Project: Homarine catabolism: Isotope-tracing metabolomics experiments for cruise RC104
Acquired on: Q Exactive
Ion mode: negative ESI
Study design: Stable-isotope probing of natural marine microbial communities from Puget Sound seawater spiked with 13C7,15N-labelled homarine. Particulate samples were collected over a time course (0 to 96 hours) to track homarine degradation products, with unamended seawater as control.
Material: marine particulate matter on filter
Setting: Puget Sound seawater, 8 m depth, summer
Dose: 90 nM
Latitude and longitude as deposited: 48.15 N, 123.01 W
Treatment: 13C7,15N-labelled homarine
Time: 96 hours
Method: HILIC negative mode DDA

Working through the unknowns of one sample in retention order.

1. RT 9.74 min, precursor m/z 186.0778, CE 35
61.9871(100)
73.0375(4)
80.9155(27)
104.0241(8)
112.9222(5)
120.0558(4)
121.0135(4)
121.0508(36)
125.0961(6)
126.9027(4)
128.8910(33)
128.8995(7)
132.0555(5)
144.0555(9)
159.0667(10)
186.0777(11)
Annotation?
Ion formula C9H8N5-; adduct and structure open. This scan alone may not settle the call. Much of the strong signal is not assigned to this ion.

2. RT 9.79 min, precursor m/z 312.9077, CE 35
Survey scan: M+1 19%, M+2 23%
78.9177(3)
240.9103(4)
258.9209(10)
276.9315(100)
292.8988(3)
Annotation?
Likely inorganic or metal-containing ion. Confidence 0.80.

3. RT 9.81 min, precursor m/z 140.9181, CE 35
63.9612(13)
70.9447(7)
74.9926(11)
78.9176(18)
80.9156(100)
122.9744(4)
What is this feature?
Likely inorganic or metal-containing ion. Confidence 0.80.

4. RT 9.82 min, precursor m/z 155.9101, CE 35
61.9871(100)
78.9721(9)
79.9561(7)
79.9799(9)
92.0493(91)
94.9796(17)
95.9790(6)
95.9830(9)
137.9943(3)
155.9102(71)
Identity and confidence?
Likely inorganic or metal-containing ion. Confidence 0.80. The spectrum may be mixed.

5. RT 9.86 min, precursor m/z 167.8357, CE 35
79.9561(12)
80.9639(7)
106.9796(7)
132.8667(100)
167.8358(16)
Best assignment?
Likely inorganic or metal-containing ion. Confidence 0.80.

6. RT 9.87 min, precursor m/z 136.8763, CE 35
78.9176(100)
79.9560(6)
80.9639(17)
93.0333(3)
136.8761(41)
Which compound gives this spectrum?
Likely inorganic or metal-containing ion. Confidence 0.80. The spectrum may be mixed.

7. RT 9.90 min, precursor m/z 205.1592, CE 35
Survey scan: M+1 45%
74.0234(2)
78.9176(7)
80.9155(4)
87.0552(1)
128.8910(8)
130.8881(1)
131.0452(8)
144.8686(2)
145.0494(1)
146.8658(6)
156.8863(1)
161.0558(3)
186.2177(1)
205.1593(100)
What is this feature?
Likely inorganic or metal-containing ion. This scan alone may not settle the call. Confidence 0.78.

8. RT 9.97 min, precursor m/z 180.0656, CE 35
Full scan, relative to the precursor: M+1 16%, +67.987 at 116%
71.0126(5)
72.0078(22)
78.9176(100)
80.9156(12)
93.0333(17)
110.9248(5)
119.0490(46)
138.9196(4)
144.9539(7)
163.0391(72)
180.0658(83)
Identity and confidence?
Tentatively Tyrosine, NC(Cc1ccc(O)cc1)C(=O)O (C9H11NO3, [M-H]-). Class: Carboxylic acids and derivatives. Confidence 0.59.
Structure candidates for C9H11NO3 [M-H]-, most likely first: Tyrosine, NC(Cc1ccc(O)cc1)C(=O)O: 0.59; not listed: 0.41
Peaks: m/z 180.0658 C9H10NO3- (precursor); m/z 163.0391 C9H7O3- loss of NH3; m/z 119.0490 C8H7O- loss of CH3NO2; m/z 93.0333 C6H5O- loss of C3H5NO2; m/z 72.0078 C2H2NO2-; m/z 71.0126 C3H3O2-

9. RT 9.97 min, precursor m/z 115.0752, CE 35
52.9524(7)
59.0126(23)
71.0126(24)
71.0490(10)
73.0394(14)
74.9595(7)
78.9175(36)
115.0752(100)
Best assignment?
Neutral losses: C4H8 to 59.0126. By mass alone: 73.0394 C2H5N2O-, 71.0126 C3H3O2-, 59.0126 C2H3O2-. The spectrum may be mixed.

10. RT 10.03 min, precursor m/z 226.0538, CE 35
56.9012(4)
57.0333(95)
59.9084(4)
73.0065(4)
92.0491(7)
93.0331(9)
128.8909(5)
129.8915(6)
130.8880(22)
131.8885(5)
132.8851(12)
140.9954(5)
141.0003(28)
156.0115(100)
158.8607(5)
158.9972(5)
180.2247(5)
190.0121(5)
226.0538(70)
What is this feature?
Candidate ion formulas, none certain: C10H12NO3S- (52% of fragment height). If right, neutral C10H13NO3S, [M-H]-. If C10H12NO3S-: fragments: 156.0115 C6H6NO2S-, 141.0003 C6H5O2S-, 93.0331 C6H5O-, 92.0491 C6H6N-, 57.0333 C3H5O-.

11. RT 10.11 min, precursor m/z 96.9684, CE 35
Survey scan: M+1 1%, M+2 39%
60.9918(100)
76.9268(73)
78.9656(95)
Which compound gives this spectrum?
Likely inorganic or metal-containing ion. This scan alone may not settle the call. Confidence 0.77.

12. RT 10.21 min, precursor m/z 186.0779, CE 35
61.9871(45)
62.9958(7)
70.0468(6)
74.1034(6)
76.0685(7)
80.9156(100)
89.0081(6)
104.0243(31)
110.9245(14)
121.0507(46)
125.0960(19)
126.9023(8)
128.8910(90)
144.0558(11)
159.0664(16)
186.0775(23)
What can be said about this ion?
Ion formula C9H8N5-; adduct and structure open. This scan alone may not settle the call. Much of the strong signal is not assigned to this ion.

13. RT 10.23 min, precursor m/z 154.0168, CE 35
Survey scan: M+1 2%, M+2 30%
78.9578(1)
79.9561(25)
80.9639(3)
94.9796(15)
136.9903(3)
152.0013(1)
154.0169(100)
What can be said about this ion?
Likely inorganic or metal-containing ion. Confidence 0.80.

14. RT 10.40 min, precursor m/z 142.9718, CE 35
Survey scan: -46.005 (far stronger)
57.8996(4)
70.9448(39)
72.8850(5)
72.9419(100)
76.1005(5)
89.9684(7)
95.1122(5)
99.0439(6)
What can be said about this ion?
Likely inorganic or metal-containing ion. Confidence 0.80.

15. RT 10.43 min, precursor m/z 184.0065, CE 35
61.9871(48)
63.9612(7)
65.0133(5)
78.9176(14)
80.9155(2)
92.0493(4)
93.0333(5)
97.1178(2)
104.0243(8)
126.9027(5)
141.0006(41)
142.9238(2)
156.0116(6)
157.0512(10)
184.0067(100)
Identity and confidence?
Candidate ion formulas, none certain: C7H6NO3S- (55% of fragment height). If C7H6NO3S-: fragments: 156.0116 C6H6NO2S-, 141.0006 C6H5O2S-, 93.0333 C6H5O-, 92.0493 C6H6N-. Neutral losses: HNCO to 141.0006.
